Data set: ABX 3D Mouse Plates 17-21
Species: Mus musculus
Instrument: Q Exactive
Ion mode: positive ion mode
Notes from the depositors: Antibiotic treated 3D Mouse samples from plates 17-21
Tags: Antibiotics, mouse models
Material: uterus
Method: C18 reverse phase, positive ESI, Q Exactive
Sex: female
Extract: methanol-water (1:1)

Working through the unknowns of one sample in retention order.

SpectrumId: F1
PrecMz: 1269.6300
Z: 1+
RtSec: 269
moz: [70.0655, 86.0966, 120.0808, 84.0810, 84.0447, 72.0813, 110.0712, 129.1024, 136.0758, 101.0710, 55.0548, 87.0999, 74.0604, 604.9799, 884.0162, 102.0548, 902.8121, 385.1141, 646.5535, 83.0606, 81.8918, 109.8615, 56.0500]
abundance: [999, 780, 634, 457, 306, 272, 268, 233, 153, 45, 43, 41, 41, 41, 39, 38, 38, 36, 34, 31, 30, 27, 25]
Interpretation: Low-mass fragments fit 136.0758 C8H10NO+, 129.1024 C6H13N2O+, 120.0808 C8H10N+, 110.0712 C5H8N3+, 86.0966 C5H12N+, 84.0810 C5H10N+, 84.0447 C4H6NO+, 72.0813 C4H10N+, 70.0655 C4H8N+.

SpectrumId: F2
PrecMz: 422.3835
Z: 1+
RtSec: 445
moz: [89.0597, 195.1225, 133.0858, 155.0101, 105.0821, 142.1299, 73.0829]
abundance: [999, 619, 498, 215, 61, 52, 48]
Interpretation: Tentatively 2-[2-[2-(2-pentadecoxyethoxy)ethoxy]ethoxy]ethanol, CCCCCCCCCCCCCCCOCCOCCOCCOCCO or a related isomer (C23H48O5, [M+NH4]+).
Chance of each structure for C23H48O5 [M+NH4]+: 2-[2-[2-(2-pentadecoxyethoxy)ethoxy]ethoxy]ethanol, CCCCCCCCCCCCCCCOCCOCCOCCOCCO: 0.67; other: 0.33
Peak assignments: 195.1225 C8H19O5+

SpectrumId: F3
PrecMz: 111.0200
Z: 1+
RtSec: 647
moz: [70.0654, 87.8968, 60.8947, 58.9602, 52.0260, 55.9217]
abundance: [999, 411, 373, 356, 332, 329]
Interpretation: Reads as inorganic or metal-containing ion.

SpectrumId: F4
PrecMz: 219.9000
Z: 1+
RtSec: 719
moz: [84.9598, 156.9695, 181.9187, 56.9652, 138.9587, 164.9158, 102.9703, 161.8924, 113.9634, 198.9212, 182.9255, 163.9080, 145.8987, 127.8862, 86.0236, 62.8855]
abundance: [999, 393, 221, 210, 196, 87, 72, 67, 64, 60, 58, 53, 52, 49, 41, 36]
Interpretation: Reads as inorganic or metal-containing ion.
